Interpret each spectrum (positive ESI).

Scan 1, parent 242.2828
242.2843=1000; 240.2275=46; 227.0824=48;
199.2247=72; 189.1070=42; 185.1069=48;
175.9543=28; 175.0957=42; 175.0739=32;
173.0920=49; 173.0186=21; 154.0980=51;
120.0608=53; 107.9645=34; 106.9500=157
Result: Ion formula C16H36N+; adduct and structure open. This scan alone may not settle the call. Eluted at 14.6 min.

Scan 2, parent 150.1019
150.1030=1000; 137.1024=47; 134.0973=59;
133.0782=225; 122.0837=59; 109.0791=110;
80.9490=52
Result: Best ion formula, uncertain: C8H12N3+. This scan alone may not settle the call. Eluted at 14.6 min.

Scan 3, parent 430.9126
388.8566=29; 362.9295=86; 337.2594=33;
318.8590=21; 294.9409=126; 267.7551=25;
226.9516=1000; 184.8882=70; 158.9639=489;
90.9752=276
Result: Likely inorganic or metal-containing ion. Confidence 0.80. Eluted at 14.6 min.

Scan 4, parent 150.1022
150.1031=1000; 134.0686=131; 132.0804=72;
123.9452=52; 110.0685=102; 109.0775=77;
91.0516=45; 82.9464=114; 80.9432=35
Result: Best ion formula, uncertain: C8H12N3+. Eluted at 14.6 min.

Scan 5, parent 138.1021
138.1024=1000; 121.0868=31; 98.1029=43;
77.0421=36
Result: Best ion formula, uncertain: C7H12N3+. Eluted at 14.6 min.

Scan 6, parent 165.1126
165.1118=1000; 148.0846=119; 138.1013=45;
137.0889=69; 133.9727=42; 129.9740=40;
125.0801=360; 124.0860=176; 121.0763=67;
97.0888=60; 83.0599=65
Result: Best ion formula, uncertain: C8H13N4+. Eluted at 14.6 min.

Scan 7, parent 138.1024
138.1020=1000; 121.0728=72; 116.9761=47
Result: Ion formula C7H12N3+; adduct and structure open. This scan alone may not settle the call. Eluted at 14.6 min.

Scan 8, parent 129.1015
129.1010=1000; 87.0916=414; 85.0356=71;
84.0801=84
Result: Ion C6H13N2O+, likely [M+H]+ of C6H12N2O; structure open. Confidence 0.88. Eluted at 14.6 min.
Peak formulas, by exact mass: 84.0801 = C5H10N+ loss of CH3NO | 87.0916 = C4H11N2+ loss of C2H2O | 129.1010 = C6H13N2O+ precursor

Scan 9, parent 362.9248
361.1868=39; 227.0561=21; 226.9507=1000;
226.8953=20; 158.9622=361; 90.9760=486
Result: Likely inorganic or metal-containing ion. Confidence 0.80. Eluted at 14.6 min.

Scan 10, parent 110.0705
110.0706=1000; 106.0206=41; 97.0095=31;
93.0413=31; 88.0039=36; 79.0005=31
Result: Best ion formula, uncertain: C5H8N3+. Eluted at 14.6 min.

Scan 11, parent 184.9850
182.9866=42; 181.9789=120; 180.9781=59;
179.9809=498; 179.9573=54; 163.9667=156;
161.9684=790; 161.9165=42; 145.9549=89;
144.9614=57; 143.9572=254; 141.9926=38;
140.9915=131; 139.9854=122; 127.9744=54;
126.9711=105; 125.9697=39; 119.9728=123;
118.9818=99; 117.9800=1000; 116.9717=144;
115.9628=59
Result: Likely inorganic or metal-containing ion. Confidence 0.80. Eluted at 14.7 min.

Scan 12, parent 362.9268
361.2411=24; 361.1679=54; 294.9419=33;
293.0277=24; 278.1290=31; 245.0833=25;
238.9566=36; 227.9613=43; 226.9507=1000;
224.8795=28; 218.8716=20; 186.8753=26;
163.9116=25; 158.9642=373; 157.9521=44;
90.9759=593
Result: Likely inorganic or metal-containing ion. Confidence 0.80. Eluted at 14.6 min.

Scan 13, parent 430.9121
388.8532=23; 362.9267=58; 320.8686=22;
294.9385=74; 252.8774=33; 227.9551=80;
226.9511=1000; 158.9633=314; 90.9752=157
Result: Likely inorganic or metal-containing ion. Confidence 0.80. Eluted at 14.6 min.

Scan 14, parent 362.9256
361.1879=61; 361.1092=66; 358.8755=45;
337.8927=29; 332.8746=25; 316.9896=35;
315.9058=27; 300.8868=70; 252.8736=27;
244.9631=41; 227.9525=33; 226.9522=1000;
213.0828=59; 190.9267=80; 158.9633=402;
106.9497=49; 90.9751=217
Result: Likely inorganic or metal-containing ion. Confidence 0.80. Eluted at 14.6 min.

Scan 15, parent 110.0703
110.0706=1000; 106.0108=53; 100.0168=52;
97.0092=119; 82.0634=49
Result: Best ion formula, uncertain: C5H8N3+. This scan alone may not settle the call. Eluted at 14.6 min.

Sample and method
Species: Citrus sinensis
Instrument: maXis 4G
Preparation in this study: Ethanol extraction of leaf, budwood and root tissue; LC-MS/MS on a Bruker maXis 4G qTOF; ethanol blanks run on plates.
Setting: orchard grove
Strain: Ruby Red scion
Genotype: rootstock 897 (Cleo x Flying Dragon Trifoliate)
Material: Budwood
Disease rating: 4
Health: Sick
Extract: ethanol
Project: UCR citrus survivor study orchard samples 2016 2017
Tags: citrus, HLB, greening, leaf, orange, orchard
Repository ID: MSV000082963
